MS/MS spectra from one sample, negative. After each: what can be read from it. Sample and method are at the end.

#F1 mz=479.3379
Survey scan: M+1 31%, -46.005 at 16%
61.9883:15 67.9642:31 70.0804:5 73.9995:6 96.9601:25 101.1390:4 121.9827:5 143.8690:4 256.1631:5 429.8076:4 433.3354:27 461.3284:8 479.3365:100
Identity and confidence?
Best ion formula, uncertain: C28H47O6-. Retention 818 s. Energy setting: 30.

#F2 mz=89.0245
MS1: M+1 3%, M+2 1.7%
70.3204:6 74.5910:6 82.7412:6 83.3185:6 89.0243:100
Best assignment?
The ion is C3H5O3-. A better scan would help confirm this. Retention 821 s. Energy setting: 30.

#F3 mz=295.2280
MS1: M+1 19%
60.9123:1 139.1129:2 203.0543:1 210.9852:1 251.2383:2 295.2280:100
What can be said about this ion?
C18H31O3-; most likely C18H32O3 as [M-H]-. No structure assigned. Confidence 0.75. Retention 827 s. Energy setting: 30.
Fragment ions: 295.2280 = C18H31O3- (precursor) | 251.2383 = C17H31O- loss of CO2 | 139.1129 = C9H15O-

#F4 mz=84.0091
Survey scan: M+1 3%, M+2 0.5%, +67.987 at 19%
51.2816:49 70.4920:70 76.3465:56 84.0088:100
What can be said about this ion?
Best ion formula, uncertain: C3H2NO2-. Possibly formed in the source. Much of the strong signal is not assigned to this ion. Retention 827 s. Energy setting: 30.

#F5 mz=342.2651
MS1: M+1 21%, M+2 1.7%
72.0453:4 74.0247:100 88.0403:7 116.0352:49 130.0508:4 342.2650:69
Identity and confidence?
C19H36NO4-; most likely C19H37NO4 as [M-H]-. No structure assigned. Confidence 1.00. Retention 830 s. Energy setting: 30.
Fragment ions: 342.2650 = C19H36NO4- (precursor) | 116.0352 = C4H6NO3- | 88.0403 = C3H6NO2- | 74.0247 = C2H4NO2- | 72.0453 = C3H6NO-

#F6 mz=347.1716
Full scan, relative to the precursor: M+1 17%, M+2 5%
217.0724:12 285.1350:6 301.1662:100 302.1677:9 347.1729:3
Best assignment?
Losses from the precursor: CH2O2 to 301.1662. Formula candidates: C17H23N4O4- 0.09. Retention 831 s. Energy setting: 30.

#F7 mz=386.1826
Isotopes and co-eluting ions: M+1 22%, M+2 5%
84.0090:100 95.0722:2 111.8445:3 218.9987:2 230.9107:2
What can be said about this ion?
Best ion formula, uncertain: C18H28NO8-. Confidence 0.66. Retention 831 s. Energy setting: 30.
Fragment ions: 84.0090 = C3H2NO2-

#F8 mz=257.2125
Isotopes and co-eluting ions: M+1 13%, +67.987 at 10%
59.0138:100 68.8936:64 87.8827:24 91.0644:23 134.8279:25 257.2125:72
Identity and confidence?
The ion is C15H29O3-. Retention 831 s. Energy setting: 30.

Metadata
MS platform: Thermo Scientific Q Exactive Plus
MassIVE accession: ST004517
